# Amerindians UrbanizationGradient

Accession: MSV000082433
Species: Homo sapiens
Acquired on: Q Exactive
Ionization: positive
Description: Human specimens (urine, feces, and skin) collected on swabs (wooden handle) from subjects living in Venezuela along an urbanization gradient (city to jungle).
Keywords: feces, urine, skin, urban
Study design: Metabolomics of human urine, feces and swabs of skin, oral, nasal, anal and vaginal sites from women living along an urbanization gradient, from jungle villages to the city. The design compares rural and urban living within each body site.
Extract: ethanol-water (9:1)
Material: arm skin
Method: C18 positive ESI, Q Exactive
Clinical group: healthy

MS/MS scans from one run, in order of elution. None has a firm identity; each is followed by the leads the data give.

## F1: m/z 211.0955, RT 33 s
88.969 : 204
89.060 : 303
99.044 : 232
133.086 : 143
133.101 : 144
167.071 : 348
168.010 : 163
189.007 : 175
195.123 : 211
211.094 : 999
Ion formula probably C9H16NaO4+.

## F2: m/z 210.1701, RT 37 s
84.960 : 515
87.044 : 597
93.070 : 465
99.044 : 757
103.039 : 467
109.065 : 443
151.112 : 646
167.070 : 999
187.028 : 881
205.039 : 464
Ion formula probably C9H24NO4+. The call may need more than this one scan.

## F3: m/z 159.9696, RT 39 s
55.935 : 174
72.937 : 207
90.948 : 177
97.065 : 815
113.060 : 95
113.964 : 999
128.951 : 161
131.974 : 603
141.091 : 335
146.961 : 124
Reads as inorganic or metal-containing ion. (p = 0.80)

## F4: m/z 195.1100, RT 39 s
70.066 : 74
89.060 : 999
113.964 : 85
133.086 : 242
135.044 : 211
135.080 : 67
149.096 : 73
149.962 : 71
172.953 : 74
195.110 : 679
Ion formula probably C8H16N2NaO2+. Another ion of the same compound would help confirm this. (p = 0.55).
Fragment ions: 70.066 C4H8N+ loss of C4H8NNaO2 | 195.110 precursor

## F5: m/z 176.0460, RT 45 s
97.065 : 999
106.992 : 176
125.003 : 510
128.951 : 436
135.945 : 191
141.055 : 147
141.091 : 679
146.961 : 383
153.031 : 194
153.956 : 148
By mass alone: 141.055 C7H9O3+.

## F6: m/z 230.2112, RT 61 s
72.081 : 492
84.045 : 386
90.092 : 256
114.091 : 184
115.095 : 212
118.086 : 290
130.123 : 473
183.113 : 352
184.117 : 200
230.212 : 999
Ion formula probably C13H28NO2+. (p = 0.80).
Fragment ions: 72.081 C4H10N+ loss of C9H18O2 | 84.045 C4H6NO+ loss of C9H22O | 90.092 C4H12NO+ loss of C9H16O | 114.091 C6H12NO+ loss of C7H16O | 118.086 C5H12NO2+ loss of C8H16 | 130.123 C7H16NO+ loss of C6H12O | 230.212 precursor

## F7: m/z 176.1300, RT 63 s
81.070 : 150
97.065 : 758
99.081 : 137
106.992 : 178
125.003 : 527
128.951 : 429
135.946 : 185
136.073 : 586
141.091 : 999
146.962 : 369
Not annotated.

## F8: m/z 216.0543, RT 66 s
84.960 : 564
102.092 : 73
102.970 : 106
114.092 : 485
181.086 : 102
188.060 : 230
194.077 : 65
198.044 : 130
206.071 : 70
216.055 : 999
Precursor loses H2O to 198.044, CO to 188.060.
